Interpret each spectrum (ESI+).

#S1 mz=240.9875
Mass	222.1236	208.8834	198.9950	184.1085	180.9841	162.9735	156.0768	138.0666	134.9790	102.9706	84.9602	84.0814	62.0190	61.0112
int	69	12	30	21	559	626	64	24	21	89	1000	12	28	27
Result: Likely inorganic or metal-containing ion. Estimated probability 0.80. Retention 1.1 min.

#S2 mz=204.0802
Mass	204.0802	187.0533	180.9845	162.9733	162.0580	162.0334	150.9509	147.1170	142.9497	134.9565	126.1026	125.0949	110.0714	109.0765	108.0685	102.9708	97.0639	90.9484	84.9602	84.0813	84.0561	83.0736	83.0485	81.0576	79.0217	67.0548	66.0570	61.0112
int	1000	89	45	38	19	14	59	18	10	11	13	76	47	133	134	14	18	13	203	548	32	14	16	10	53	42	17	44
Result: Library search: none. No formula scored well. Fragments with one fitting formula: 110.0714 C5H8N3+, 109.0765 C6H9N2+, 84.0813 C5H10N+, 84.0561 C3H6N3+, 67.0548 C5H7+. Often a marker: 84.0813 (lysine or pipecolate immonium); isomers are possible. Retention 1.1 min.

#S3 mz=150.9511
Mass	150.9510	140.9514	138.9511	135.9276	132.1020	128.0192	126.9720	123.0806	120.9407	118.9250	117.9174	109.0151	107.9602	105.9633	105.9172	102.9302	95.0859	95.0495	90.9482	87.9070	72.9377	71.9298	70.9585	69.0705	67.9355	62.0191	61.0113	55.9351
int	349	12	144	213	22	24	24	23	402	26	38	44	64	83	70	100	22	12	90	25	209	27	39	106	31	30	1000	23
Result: Likely inorganic or metal-containing ion. Estimated probability 0.80. Retention 1.1 min.

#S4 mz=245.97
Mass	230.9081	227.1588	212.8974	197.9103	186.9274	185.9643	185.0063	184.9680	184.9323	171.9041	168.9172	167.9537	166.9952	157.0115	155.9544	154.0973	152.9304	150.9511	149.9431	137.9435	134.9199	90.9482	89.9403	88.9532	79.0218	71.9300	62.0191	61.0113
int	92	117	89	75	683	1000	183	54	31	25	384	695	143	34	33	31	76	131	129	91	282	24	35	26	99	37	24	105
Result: Likely inorganic or metal-containing ion. Estimated probability 0.80. Retention 1.1 min.

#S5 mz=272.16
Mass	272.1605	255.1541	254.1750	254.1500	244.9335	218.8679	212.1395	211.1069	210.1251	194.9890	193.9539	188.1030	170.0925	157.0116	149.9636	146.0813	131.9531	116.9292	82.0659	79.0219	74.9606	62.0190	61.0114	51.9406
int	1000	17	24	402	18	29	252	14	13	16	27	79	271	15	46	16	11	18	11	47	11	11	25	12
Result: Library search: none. No formula scored well. Fragments with one fitting formula: 170.0925 C7H12N3O2+. Retention 1.1 min.

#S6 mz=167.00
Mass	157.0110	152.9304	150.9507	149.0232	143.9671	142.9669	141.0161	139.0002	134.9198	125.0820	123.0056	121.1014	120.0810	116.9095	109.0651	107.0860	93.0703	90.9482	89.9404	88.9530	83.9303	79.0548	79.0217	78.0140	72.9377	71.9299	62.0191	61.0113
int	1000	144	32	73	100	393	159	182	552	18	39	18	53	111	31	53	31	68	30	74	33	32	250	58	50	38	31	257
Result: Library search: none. No formula scored well. Retention 1.1 min.

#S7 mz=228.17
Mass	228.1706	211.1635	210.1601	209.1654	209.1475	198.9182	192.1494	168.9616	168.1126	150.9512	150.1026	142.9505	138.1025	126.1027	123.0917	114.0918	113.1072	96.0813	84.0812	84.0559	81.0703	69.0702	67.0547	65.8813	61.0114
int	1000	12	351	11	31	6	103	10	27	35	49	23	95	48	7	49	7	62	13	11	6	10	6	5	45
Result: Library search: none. No formula scored well. Fragments with one fitting formula: 138.1025 C7H12N3+, 126.1027 C6H12N3+, 114.0918 C6H12NO+, 96.0813 C6H10N+. Retention 1.1 min.

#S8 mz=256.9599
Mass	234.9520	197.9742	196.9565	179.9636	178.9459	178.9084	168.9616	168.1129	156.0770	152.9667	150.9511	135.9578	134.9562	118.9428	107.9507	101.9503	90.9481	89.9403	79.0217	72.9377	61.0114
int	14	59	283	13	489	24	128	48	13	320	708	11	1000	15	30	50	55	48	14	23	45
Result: Likely inorganic or metal-containing ion. Estimated probability 0.80. Retention 1.1 min.

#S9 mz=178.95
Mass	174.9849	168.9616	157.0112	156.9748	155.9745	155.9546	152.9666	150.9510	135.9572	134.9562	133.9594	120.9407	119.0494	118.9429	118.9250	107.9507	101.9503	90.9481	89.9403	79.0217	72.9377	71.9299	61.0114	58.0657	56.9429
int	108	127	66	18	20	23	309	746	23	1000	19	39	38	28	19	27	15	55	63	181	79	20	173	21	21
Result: Likely inorganic or metal-containing ion. Estimated probability 0.80. Retention 1.1 min.

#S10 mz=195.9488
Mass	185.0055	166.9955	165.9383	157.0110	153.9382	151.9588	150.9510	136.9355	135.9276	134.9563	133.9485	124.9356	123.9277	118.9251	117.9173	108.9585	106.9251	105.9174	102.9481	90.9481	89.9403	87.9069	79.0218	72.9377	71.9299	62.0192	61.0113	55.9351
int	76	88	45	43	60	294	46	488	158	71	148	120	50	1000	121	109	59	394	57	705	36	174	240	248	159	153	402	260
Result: Likely inorganic or metal-containing ion. Estimated probability 0.80. Retention 1.1 min.

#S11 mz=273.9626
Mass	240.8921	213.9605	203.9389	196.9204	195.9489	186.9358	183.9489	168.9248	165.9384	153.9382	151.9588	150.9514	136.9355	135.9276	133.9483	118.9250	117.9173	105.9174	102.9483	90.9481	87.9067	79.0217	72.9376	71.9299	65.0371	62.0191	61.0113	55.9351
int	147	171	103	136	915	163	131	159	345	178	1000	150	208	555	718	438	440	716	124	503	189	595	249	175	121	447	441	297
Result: Likely inorganic or metal-containing ion. Estimated probability 0.80. Retention 1.1 min.

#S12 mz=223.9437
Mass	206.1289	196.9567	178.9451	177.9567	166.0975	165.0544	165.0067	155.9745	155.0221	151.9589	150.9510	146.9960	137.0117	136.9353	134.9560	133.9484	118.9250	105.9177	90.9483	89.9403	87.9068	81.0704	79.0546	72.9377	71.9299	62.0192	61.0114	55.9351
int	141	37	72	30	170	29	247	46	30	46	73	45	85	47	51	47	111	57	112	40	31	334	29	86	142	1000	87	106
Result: Likely inorganic or metal-containing ion. This scan alone may not settle the call. Estimated probability 0.78. Retention 1.2 min.

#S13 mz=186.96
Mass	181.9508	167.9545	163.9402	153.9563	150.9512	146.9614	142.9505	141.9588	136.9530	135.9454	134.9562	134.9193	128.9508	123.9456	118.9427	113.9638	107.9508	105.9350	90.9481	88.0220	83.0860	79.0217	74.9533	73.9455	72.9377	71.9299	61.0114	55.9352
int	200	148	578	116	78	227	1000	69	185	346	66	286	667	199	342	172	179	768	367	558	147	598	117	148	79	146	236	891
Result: Likely inorganic or metal-containing ion. Estimated probability 0.80. Retention 1.2 min.

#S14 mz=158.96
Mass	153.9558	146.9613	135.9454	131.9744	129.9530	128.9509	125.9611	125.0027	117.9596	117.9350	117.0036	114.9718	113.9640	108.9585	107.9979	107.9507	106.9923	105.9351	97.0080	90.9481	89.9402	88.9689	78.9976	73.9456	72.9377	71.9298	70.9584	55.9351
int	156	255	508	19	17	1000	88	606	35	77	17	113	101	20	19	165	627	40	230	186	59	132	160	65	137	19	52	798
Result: Likely inorganic or metal-containing ion. Estimated probability 0.80. Retention 1.2 min.

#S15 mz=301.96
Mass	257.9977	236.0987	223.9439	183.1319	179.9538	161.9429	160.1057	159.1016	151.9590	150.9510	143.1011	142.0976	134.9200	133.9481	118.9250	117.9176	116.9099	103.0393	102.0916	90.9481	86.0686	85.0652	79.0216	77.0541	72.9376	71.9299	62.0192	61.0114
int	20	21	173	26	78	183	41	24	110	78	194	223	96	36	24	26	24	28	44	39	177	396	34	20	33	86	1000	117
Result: Likely inorganic or metal-containing ion. Estimated probability 0.80. Retention 1.2 min.

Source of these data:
Organism: Euphorbiaceae
MS platform: Q-Exactive Plus
Preparation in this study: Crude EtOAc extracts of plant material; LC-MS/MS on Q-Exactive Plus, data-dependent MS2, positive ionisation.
Extract: ethyl acetate
Setting: New Caledonia
Material: plant crude extract
Method: Q-Exactive Plus, ddMS2, positive mode
Study: New Caledonian Euphorbiaceae part2
Accession: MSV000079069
